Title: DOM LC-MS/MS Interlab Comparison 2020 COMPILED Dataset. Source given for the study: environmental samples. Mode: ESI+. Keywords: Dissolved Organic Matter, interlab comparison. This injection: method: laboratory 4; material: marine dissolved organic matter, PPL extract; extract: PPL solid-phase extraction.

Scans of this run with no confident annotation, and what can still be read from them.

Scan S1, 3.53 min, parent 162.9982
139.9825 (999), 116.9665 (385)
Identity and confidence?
Likely inorganic or metal-containing ion.

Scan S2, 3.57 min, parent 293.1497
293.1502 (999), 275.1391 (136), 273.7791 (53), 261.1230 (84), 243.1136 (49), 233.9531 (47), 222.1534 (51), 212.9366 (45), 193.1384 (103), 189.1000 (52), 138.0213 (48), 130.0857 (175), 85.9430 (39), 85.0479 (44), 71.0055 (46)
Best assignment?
C15H21N2O4+; most likely C15H20N2O4 as [M+H]+. No structure assigned.
Peaks:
  m/z 130.0857 C6H12NO2+ (C9H9NO2 lost)
  m/z 243.1136 C14H15N2O2+ (CH6O2 lost)
  m/z 261.1230 C14H17N2O3+ (CH4O lost)
  m/z 275.1391 C15H19N2O3+ (H2O lost)
  m/z 293.1502 C15H21N2O4+ precursor
Chance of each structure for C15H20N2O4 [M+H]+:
  4-[4-(2-methoxyphenyl)piperazin-1-yl]-4-oxobutanoic acid, COc1ccccc1N1CCN(C(=O)CCC(=O)O)CC1 (7%)
  CCOC(=O)CN1CC2CC(C1)C(O)n1c2cccc1=O (in silico) (3%)
  not listed (90%)

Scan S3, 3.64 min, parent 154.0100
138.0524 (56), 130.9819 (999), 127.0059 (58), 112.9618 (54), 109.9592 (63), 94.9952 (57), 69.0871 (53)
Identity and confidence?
Likely inorganic or metal-containing ion.

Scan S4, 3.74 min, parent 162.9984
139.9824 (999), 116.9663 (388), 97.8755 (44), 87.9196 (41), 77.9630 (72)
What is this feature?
Likely inorganic or metal-containing ion.

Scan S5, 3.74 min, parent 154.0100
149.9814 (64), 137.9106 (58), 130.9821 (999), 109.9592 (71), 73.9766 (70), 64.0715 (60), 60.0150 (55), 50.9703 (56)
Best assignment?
Likely inorganic or metal-containing ion.

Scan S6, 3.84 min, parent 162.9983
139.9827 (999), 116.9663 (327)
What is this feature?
Likely inorganic or metal-containing ion.

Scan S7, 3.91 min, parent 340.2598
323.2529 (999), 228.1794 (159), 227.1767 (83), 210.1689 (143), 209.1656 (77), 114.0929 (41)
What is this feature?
Composition C18H34N3O3+; not identified further. This scan alone may not settle the call. Some main peaks are unassigned, so the spectrum may be mixed.

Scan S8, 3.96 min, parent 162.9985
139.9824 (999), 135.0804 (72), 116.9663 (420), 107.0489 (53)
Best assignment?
Likely inorganic or metal-containing ion.

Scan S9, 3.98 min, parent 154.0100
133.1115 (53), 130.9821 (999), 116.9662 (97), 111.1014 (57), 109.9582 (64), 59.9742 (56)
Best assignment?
Likely inorganic or metal-containing ion.

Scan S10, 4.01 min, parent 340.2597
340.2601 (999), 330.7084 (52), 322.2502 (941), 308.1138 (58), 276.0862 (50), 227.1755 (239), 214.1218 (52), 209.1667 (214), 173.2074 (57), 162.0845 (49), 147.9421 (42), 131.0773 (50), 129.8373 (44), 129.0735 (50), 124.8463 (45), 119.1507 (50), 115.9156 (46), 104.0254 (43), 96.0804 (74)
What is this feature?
Tentatively O=C1CCCCCNC(=O)CCCCCNC(=O)CCCCCN1 (C18H33N3O3, [M+H]+). This scan alone may not settle the call.
Peaks:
  m/z 96.0804 C6H10N+
  m/z 227.1755 C12H23N2O2+ (C6H11NO lost)
  m/z 322.2502 C18H32N3O2+ (H2O lost)
  m/z 340.2601 C18H34N3O3+ precursor
Chance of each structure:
  O=C1CCCCCNC(=O)CCCCCNC(=O)CCCCCN1 as [M+H]+ (56%)
  6-[6-(6-aminohexanoylamino)hexanoylamino]hexanoic acid, NCCCCCC(=O)NCCCCCC(=O)NCCCCCC(=O)O as [M+H-H2O]+ (3%)
  not listed (41%)

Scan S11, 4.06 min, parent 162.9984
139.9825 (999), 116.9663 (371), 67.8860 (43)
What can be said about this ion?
Likely inorganic or metal-containing ion.

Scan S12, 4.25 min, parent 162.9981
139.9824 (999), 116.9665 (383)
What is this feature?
Likely inorganic or metal-containing ion.

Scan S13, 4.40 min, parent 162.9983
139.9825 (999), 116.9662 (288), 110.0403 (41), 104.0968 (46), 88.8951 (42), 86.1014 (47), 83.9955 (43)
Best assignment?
Likely inorganic or metal-containing ion. This scan alone may not settle the call.

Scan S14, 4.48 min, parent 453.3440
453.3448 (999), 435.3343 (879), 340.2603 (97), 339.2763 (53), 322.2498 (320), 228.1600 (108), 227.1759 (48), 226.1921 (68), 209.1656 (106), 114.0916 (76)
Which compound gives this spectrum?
C24H45N4O4+; most likely C24H44N4O4 as [M+H]+. No structure assigned. Likely class: Lactams.
Peaks:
  m/z 114.0916 C6H12NO+
  m/z 209.1656 C12H21N2O+
  m/z 226.1921 C12H24N3O+
  m/z 227.1759 C12H23N2O2+
  m/z 228.1600 C12H22NO3+
  m/z 322.2498 C18H32N3O2+ (C6H13NO2 lost)
  m/z 339.2763 C18H35N4O2+ (C6H10O2 lost)
  m/z 340.2603 C18H34N3O3+ (C6H11NO lost)
  m/z 435.3343 C24H43N4O3+ (H2O lost)
  m/z 453.3448 C24H45N4O4+ precursor
Chance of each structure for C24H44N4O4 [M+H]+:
  O=C1CCCCCNC(=O)CCCCCNC(=O)CCCCCNC(=O)CCCCCN1 (52%)
  not listed (48%)

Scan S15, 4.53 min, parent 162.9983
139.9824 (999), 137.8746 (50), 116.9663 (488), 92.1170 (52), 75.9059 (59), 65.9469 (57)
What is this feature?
Likely inorganic or metal-containing ion.

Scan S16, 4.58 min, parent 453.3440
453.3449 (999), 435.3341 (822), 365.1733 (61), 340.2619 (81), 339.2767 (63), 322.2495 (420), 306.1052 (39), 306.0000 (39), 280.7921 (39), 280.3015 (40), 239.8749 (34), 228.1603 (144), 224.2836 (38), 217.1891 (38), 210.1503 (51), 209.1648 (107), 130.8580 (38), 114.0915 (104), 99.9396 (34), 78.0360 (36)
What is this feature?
C24H45N4O4+; most likely C24H44N4O4 as [M+H]+. No structure assigned.
Peaks:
  m/z 114.0915 C6H12NO+
  m/z 209.1648 C12H21N2O+
  m/z 228.1603 C12H22NO3+
  m/z 322.2495 C18H32N3O2+ (C6H13NO2 lost)
  m/z 435.3341 C24H43N4O3+ (H2O lost)
  m/z 453.3449 C24H45N4O4+ precursor
Chance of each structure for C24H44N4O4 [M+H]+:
  O=C1CCCCCNC(=O)CCCCCNC(=O)CCCCCNC(=O)CCCCCN1 (30%)
  CC1CCCC(=O)NCCCCCC(=O)NCCCCCC(=O)NCCCCCC(=O)N1 (in silico) (7%)
  not listed (63%)
